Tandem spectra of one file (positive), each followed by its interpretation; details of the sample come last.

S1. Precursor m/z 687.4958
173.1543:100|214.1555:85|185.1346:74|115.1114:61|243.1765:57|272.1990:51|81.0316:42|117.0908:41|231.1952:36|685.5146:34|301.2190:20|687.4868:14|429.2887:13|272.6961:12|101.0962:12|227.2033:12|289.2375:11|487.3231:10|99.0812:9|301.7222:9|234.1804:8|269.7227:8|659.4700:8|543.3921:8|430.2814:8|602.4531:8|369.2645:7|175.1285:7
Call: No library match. Formula: undetermined. Low-mass fragments fit 173.1543 C10H21O2+, 117.0908 C6H13O2+, 101.0962 C6H13O+. RT 8.9 min.

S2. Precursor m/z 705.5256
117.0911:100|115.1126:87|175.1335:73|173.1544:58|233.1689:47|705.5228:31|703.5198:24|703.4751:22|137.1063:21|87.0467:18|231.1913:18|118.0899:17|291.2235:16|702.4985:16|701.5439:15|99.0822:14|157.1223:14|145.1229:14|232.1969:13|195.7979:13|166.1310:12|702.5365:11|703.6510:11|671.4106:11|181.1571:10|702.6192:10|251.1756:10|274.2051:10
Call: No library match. Formula: undetermined. Low-mass fragments fit 157.1223 C9H17O2+, 145.1229 C8H17O2+, 117.0911 C6H13O2+. RT 9.1 min.

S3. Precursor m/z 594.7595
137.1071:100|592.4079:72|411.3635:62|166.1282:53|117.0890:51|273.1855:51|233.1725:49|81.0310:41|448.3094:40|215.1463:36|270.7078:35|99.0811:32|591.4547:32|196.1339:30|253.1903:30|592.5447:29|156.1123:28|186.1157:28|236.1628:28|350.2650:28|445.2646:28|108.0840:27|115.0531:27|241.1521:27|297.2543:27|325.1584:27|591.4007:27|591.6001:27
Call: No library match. Formula: undetermined. Low-mass fragments fit 156.1123 C7H14N3O+, 137.1071 C8H13N2+, 99.0811 C6H11O+. RT 9.0 min.

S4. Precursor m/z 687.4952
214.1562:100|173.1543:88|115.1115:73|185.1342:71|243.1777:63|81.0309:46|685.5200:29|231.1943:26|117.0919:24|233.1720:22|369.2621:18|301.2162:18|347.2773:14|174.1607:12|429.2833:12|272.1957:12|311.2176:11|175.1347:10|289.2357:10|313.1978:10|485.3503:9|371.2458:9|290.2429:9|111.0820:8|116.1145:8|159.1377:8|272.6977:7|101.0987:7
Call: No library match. Formula: undetermined. Low-mass fragments fit 173.1543 C10H21O2+, 159.1377 C9H19O2+, 115.1115 C7H15O+. RT 8.9 min.

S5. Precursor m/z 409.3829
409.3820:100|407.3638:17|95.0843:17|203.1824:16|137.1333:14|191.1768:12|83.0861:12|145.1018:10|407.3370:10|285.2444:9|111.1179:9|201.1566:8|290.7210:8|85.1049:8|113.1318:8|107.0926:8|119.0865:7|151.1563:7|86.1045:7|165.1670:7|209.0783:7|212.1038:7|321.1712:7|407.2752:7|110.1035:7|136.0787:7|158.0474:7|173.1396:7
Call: Ion formula C30H49+; adduct and structure open. A better scan would help confirm this. RT 9.0 min.

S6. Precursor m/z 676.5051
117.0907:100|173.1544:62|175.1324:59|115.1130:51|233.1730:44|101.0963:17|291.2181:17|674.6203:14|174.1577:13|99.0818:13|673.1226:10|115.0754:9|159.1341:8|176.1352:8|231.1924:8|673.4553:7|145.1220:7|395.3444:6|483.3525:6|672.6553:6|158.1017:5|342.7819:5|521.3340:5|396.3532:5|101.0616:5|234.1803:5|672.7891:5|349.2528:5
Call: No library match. Formula: undetermined. Low-mass fragments fit 115.0754 C6H11O2+, 101.0963 C6H13O+. RT 9.0 min.

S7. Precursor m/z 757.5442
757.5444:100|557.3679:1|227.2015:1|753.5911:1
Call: Ion formula probably C40H78NaO11+. This ion alone may not settle the call. RT 8.8 min.
Peaks: m/z 227.2015 C14H27O2+ | m/z 557.3679 C28H54NaO9+ | m/z 757.5444 C40H78NaO11+ precursor

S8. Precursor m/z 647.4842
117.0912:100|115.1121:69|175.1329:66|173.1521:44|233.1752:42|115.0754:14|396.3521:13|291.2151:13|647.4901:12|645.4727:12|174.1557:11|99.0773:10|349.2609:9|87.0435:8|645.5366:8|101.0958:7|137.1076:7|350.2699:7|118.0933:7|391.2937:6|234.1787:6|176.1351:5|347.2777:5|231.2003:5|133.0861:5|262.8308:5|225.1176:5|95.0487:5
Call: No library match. Formula: undetermined. Low-mass fragments fit 137.1076 C8H13N2+, 117.0912 C6H13O2+, 115.1121 C7H15O+, 115.0754 C6H11O2+, 87.0435 C4H7O2+. RT 8.8 min.

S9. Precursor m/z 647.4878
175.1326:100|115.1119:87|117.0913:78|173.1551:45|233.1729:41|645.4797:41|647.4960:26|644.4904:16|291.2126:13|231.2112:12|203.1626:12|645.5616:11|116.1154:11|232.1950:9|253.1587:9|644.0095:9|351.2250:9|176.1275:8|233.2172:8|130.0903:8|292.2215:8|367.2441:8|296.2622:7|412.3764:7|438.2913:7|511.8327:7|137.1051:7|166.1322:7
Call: Ion formula probably C39H67O7+. RT 8.8 min.
Peaks: m/z 115.1119 C7H15O+ | m/z 117.0913 C6H13O2+ | m/z 175.1326 C9H19O3+ | m/z 231.2112 C17H27+ | m/z 253.1587 C18H21O+

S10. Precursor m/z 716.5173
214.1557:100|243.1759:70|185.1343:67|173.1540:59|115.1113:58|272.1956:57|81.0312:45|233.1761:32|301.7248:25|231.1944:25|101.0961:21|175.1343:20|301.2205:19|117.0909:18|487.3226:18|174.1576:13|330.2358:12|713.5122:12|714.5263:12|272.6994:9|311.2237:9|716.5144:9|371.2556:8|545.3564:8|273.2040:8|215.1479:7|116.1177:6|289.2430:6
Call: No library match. Formula: undetermined. Low-mass fragments fit 173.1540 C10H21O2+, 117.0909 C6H13O2+, 116.1177 C5H14N3+, 101.0961 C6H13O+. RT 9.1 min.

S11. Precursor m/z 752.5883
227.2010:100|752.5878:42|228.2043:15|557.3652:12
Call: Ion formula probably C40H82NO11+. This ion alone may not settle the call. RT 8.8 min.
Peaks: m/z 227.2010 C14H27O2+ | m/z 752.5878 C40H82NO11+ precursor

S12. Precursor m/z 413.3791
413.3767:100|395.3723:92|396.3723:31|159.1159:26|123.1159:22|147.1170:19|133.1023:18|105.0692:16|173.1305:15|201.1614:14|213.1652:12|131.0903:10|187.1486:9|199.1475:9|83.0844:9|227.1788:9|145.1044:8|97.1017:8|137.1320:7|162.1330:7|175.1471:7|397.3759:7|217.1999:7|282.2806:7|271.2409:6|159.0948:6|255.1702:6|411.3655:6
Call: Ion formula probably C29H49O+. RT 8.9 min.

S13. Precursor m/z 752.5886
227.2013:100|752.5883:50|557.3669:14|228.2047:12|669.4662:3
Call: Ion formula probably C40H82NO11+. This ion alone may not settle the call. RT 8.8 min.
Peaks: m/z 227.2013 C14H27O2+ | m/z 752.5883 C40H82NO11+ precursor

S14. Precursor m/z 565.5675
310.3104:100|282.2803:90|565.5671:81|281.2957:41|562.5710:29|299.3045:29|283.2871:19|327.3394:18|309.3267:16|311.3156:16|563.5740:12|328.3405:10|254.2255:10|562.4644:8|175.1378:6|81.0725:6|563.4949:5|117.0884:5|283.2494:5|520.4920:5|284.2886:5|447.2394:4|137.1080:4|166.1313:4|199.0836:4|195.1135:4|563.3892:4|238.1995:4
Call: Ion C36H73N2O2+, likely [M+H]+ of C36H72N2O2; structure open. RT 8.8 min.
Peaks: m/z 137.1080 C8H13N2+ | m/z 281.2957 C18H37N2+ | m/z 282.2803 C18H36NO+ | m/z 299.3045 C18H39N2O+ | m/z 309.3267 C20H41N2+ | m/z 310.3104 C20H40NO+ | m/z 565.5671 C36H73N2O2+ precursor
Ranked candidates for C36H72N2O2 [M+H]+: N-[2-(hexadecanoylamino)ethyl]octadecanamide, CCCCCCCCCCCCCCCCCC(=O)NCCNC(=O)CCCCCCCCCCCCCCC 0.31 | N-[4-(hexadecanoylamino)butyl]hexadecanamide, CCCCCCCCCCCCCCCC(=O)NCCCCNC(=O)CCCCCCCCCCCCCCC 0.16 | something else 0.53

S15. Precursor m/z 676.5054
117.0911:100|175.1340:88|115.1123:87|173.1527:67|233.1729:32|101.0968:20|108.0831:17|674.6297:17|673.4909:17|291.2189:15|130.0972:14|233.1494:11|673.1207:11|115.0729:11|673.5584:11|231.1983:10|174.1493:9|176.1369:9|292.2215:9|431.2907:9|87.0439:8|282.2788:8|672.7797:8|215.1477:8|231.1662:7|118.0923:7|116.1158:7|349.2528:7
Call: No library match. Formula: undetermined. Low-mass fragments fit 174.1493 C9H20NO2+, 130.0972 C5H12N3O+, 117.0911 C6H13O2+, 115.1123 C7H15O+, 101.0968 C6H13O+, 87.0439 C4H7O2+. RT 9.0 min.
